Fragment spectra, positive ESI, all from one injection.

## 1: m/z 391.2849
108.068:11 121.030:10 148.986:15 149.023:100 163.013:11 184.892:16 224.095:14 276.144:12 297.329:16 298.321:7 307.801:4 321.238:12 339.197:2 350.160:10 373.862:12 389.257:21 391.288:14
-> Tentatively Diisooctyl phthalate, CC(C)CCCCCOC(=O)c1ccccc1C(=O)OCCCCCC(C)C or a related isomer (C24H38O4, [M+H]+). Much of the strong signal is not assigned to this ion. Eluted at 8.2 min.

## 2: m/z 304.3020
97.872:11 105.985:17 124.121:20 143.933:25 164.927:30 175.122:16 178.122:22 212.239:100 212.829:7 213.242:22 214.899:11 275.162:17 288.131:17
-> Ion formula probably C21H38N+. A better scan would help confirm this. Much of the strong signal is not assigned to this ion. Eluted at 8.4 min.

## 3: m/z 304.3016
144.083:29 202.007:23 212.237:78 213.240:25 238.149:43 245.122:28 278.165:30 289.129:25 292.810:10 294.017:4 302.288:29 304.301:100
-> Tentatively Benzododecinium, CCCCCCCCCCCC[N+](C)(C)Cc1ccccc1 or a related isomer (C21H38N, [M]+). Much of the strong signal is not assigned to this ion. Eluted at 8.4 min.

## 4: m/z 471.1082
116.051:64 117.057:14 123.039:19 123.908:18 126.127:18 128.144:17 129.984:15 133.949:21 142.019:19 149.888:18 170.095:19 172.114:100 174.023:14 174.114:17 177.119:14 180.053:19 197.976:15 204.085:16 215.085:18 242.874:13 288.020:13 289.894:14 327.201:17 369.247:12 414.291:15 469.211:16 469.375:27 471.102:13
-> Small ions: 128.144 C8H18N+, 126.127 C8H16N+. Eluted at 8.4 min.

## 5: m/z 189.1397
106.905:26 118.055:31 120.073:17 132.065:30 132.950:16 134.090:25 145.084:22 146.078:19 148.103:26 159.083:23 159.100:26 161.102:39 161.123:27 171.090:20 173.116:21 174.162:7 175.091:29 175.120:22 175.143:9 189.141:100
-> No confident match or formula. Eluted at 8.5 min.

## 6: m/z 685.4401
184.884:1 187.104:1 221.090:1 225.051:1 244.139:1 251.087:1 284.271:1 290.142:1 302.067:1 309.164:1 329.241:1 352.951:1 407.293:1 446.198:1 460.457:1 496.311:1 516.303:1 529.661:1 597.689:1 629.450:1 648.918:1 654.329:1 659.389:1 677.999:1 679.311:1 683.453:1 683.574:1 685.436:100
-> Ion formula probably C42H63NaO4P+. This ion alone may not settle the call. Eluted at 8.5 min.

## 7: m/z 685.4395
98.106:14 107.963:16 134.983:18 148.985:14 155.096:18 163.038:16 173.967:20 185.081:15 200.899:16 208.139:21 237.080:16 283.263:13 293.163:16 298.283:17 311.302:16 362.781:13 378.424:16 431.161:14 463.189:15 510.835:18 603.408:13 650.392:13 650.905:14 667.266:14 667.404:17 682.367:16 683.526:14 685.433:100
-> Ion formula probably C42H63NaO4P+. This ion alone may not settle the call. Eluted at 8.2 min.

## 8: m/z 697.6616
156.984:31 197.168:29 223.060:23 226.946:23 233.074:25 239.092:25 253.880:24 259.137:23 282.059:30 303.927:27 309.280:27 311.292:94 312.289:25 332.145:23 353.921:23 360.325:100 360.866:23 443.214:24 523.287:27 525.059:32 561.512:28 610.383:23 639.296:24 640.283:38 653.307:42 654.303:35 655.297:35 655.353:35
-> Ion formula probably C44H86N2NaO2+. This ion alone may not settle the call. Much of the strong signal is not assigned to this ion. Eluted at 8.4 min.

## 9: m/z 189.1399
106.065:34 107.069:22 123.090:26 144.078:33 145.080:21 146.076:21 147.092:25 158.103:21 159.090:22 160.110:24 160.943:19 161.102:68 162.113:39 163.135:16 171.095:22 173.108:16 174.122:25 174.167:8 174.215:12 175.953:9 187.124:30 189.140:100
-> Neutral losses: C3H6 to 147.092. Eluted at 8.3 min.

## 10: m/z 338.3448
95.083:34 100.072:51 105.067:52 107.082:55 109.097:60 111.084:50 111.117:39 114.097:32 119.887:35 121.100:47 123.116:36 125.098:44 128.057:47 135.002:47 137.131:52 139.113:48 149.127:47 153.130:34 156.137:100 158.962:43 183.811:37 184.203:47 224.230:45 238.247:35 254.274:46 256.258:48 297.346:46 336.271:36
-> Composition C22H44NO+; not identified further. A better scan would help confirm this. Much of the strong signal is not assigned to this ion. Eluted at 8.3 min.

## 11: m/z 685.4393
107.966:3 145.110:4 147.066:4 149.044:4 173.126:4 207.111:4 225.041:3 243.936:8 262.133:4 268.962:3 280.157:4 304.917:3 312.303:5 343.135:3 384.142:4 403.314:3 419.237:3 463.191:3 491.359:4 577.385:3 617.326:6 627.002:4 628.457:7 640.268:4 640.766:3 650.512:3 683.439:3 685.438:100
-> Ion formula probably C42H63NaO4P+. This ion alone may not settle the call. Eluted at 8.5 min.

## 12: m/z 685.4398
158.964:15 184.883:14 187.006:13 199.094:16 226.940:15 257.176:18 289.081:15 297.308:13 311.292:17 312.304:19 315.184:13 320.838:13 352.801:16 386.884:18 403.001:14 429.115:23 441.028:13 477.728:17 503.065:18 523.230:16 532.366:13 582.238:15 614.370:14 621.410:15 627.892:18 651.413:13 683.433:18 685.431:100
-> Ion formula probably C42H63NaO4P+. This ion alone may not settle the call. Much of the strong signal is not assigned to this ion. Eluted at 8.2 min.

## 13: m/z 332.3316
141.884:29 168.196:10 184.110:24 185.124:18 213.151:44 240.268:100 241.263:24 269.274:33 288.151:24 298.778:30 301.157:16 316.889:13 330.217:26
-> [M]+ of C23H42N; probably Benzyl-dimethyl-tetradecylammonium, CCCCCCCCCCCCCC[N+](C)(C)Cc1ccccc1 or a near isomer. Much of the strong signal is not assigned to this ion. Eluted at 8.2 min.

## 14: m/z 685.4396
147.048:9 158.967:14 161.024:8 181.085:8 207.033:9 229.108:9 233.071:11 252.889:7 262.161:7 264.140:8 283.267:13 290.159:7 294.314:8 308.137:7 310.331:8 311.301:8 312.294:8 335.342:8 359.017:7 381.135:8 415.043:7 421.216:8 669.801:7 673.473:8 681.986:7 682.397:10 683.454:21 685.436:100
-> Composition C42H63NaO4P+; not identified further. This ion alone may not settle the call. Eluted at 8.5 min.

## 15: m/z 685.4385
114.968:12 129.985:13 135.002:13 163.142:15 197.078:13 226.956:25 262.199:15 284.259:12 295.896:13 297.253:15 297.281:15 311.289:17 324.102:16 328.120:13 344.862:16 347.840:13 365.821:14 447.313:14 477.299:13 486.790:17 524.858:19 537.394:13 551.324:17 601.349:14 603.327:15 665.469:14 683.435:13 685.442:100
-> Ion formula probably C42H63NaO4P+. This ion alone may not settle the call. Eluted at 8.3 min.

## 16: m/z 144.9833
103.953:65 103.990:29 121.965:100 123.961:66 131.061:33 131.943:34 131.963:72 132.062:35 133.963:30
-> Reads as inorganic or metal-containing ion. Eluted at 8.2 min.

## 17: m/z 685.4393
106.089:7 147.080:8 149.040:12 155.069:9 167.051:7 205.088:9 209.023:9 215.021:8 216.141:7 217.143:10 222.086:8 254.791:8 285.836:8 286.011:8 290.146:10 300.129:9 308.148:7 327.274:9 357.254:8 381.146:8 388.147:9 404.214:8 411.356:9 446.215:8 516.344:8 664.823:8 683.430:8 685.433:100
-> Ion formula probably C42H63NaO4P+. This ion alone may not settle the call. Eluted at 8.5 min.

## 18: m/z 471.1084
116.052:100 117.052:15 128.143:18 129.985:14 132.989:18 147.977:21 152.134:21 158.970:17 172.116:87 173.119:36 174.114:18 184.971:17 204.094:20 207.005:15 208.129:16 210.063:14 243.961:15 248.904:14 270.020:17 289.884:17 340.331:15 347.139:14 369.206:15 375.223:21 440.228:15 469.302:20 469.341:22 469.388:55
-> Small ions: 128.143 C8H18N+. Eluted at 8.4 min.

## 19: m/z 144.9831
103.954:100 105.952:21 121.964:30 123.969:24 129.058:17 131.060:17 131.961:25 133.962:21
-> Reads as inorganic or metal-containing ion. Eluted at 8.2 min.

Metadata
Instrument: maXis
Preparation in this study: Compounds diluted from 10 mM DMSO stock to 10 µM in methanol; Kinetex C18 column, 7 min water-acetonitrile gradient with 0.1% formic acid; maXis qTOF, positive ESI, data-dependent MS/MS.
Run details: material: natural product library compound MLS000737867; run type: standard; method: Bruker maXis qTOF, positive ESI, C18 reversed phase LC-MS/MS
Dataset: NIH Natural Products Library
